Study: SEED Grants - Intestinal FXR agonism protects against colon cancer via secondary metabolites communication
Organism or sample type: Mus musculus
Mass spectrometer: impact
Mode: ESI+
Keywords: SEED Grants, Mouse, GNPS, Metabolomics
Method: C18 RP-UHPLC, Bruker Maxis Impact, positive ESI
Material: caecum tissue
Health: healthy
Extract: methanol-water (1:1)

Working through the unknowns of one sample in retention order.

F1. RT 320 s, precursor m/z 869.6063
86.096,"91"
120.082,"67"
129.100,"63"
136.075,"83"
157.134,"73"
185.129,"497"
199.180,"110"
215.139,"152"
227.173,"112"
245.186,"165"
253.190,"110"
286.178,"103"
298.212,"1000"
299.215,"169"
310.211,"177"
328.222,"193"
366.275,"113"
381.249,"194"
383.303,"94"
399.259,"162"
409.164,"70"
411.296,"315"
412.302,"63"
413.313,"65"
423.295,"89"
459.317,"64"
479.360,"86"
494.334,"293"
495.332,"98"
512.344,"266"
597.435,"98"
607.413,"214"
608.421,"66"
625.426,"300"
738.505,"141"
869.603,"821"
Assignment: C43H81N8O10+; most likely C43H80N8O10 as [M+H]+. No structure assigned.
Peak assignments: 869.603 = C43H81N8O10+ (precursor); 738.505 = C41H66N6O6+•; 597.435 = C34H61O8+; 512.344 = C25H46N5O6+; 495.332 = C28H47O7+; 494.334 = C25H44N5O5+; 479.360 = C26H47N4O4+; 383.303 = C25H39N2O+; 366.275 = C20H36N3O3+; 310.211 = C16H28N3O3+; 298.212 = C15H28N3O3+; 253.190 = C14H25N2O2+; 245.186 = C12H25N2O3+; 199.180 = C11H23N2O+; 185.129 = C9H17N2O2+; 136.075 = C8H10NO+; 86.096 = C5H12N+

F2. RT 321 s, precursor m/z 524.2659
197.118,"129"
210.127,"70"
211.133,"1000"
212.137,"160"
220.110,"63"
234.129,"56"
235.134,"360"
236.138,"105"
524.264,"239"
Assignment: Best ion formula, uncertain: C30H38NO7+. This scan alone may not settle the call.

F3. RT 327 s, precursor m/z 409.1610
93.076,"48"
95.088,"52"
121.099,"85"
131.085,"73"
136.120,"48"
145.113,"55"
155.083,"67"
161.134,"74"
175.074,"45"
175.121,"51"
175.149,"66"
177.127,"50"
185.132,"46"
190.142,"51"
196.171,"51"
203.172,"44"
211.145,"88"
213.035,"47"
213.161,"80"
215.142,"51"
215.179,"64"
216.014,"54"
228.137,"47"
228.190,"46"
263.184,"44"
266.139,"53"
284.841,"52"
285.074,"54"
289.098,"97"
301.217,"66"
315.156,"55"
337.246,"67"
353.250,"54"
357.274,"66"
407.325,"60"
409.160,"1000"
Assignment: Best ion formula, uncertain: C22H26NaO6+.

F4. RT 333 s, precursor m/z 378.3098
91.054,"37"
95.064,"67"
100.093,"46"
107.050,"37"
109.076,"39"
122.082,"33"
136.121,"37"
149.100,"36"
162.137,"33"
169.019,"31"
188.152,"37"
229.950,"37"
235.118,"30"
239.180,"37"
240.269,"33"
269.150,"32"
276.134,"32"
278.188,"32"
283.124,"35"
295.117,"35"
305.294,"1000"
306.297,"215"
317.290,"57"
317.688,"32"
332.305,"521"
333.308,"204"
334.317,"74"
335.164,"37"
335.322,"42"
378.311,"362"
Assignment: Formula candidates: C22H40N3O2+, score 0.41.

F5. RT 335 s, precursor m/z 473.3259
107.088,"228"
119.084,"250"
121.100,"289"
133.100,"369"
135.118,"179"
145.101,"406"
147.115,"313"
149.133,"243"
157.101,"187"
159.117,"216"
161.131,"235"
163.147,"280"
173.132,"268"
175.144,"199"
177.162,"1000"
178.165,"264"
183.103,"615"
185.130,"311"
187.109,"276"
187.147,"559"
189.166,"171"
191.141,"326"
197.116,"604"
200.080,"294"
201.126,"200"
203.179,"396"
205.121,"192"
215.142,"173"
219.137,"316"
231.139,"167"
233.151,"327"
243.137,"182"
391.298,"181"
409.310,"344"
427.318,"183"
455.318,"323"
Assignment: Ion formula C29H45O5+; adduct and structure open. This scan alone may not settle the call.

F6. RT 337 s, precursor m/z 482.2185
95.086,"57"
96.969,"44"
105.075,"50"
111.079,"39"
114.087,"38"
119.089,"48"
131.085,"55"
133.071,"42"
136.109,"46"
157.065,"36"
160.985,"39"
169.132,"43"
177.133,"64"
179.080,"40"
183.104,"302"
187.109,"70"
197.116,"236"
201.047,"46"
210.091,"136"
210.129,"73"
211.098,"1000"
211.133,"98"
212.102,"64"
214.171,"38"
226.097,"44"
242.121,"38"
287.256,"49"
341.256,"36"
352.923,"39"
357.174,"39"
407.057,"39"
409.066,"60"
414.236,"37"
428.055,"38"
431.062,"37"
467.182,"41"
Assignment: Small ions: 131.085 C10H11+, 95.086 C7H11+.

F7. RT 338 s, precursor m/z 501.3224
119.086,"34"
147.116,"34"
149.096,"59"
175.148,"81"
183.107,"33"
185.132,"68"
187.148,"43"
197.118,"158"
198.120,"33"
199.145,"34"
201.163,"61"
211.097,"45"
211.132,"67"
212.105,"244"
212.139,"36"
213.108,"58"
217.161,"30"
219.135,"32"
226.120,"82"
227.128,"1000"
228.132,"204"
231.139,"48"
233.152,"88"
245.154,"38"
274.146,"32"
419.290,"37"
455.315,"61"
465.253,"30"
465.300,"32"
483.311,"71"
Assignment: C30H45O6+; most likely C30H44O6 as [M+H]+. No structure assigned.
Peak assignments: 483.311 = C30H43O5+ (loss of H2O); 455.315 = C29H43O4+ (loss of CH2O2); 233.152 = C15H21O2+; 227.128 = C12H19O4+; 211.132 = C12H19O3+; 201.163 = C15H21+; 187.148 = C14H19+; 185.132 = C14H17+; 175.148 = C13H19+; 149.096 = C10H13O+

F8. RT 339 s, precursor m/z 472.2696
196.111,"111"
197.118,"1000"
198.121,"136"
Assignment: Best ion formula, uncertain: C27H38NO6+. This scan alone may not settle the call.
Chance of each structure for C27H34O6 [M+NH4]+: 0.15 C=C1CCC2C(C)(CO)C(O)CCC2(C)C1CC=C1C(=O)OCC1OC(=O)c1ccccc1; 0.85 other
Peak assignments: 197.118 = C11H17O3+; 196.111 = C14H14N+

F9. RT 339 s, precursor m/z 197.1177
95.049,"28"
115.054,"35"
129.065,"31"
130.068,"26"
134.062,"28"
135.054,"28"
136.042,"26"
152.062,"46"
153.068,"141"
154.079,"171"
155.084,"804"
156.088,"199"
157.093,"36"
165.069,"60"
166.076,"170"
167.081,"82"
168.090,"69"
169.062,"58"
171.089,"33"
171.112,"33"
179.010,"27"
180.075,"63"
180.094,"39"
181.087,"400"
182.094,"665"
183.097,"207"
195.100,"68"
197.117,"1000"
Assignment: Best ion formula, uncertain: C11H17O3+. Possibly formed in the source.

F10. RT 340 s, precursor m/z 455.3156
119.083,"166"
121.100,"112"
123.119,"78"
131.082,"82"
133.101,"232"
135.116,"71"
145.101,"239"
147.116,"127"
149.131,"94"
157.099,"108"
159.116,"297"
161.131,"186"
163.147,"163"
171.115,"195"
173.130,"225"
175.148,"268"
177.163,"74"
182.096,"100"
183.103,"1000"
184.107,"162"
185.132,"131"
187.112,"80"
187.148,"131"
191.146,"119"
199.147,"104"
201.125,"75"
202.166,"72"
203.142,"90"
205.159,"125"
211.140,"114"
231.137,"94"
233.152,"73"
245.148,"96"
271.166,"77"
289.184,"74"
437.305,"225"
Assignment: Best ion formula, uncertain: C29H43O4+.
Peak assignments: 437.305 = C29H41O3+ (loss of H2O); 233.152 = C15H21O2+; 231.137 = C15H19O2+; 205.159 = C14H21O+; 203.142 = C14H19O+; 201.125 = C14H17O+; 199.147 = C15H19+; 187.148 = C14H19+; 187.112 = C13H15O+; 185.132 = C14H17+; 177.163 = C13H21+; 175.148 = C13H19+; 171.115 = C13H15+; 163.147 = C12H19+; 159.116 = C12H15+; 149.131 = C11H17+; 147.116 = C11H15+; 145.101 = C11H13+; 135.116 = C10H15+; 133.101 = C10H13+; 121.100 = C9H13+

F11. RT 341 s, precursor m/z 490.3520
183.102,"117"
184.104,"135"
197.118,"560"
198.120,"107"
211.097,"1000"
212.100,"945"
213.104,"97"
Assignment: Best ion formula, uncertain: C29H48NO5+. This scan alone may not settle the call.

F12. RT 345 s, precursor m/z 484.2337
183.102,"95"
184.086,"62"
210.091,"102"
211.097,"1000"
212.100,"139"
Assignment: [M+H]+ of C28H29N5O3; a weak lead is CN(C(=O)Oc1cccc(-c2ccc(N3CCOCC3)cc2)c1)C1(c2ccnc(C#N)n2)CCCC1 or something close to it.
Peak assignments: 211.097 = C12H11N4+; 210.091 = C14H12NO+; 184.086 = C11H10N3+

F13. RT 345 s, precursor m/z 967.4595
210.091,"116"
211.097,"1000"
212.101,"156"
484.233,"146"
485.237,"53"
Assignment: C56H59N10O6+; most likely C28H29N5O3 as [2M+H]+. No structure assigned. This ion alone may not settle the call.
Peak assignments: 484.233 = C28H30N5O3+; 211.097 = C12H11N4+; 210.091 = C14H12NO+

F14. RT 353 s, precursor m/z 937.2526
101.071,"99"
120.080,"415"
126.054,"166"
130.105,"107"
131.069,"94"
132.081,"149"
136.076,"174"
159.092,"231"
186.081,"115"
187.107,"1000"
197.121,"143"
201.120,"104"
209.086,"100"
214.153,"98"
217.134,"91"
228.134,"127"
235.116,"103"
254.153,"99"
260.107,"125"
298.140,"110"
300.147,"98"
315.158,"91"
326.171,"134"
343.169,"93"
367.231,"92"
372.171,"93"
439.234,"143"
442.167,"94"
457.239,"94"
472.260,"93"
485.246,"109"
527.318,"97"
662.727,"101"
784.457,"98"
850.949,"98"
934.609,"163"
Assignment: Small ions: 136.076 C8H10NO+, 120.080 C8H10N+, 101.071 C4H9N2O+.

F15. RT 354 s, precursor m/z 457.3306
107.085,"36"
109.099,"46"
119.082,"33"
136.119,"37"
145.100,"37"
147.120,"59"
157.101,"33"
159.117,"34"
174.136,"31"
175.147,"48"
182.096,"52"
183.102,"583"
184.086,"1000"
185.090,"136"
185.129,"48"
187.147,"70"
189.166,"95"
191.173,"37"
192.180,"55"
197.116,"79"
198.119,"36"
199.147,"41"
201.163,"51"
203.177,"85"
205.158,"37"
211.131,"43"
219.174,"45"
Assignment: Best ion formula, uncertain: C29H45O4+. Much of the strong signal is not assigned to this ion.

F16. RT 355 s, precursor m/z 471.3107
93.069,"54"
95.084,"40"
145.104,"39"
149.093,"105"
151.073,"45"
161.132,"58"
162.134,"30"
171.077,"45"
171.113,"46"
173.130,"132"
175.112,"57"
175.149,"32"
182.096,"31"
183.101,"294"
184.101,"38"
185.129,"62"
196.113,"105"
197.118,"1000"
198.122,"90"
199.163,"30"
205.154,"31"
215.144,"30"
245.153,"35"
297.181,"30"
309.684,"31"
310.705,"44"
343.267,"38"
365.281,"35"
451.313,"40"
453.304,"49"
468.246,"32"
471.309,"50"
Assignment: Best ion formula, uncertain: C29H43O5+. This scan alone may not settle the call.
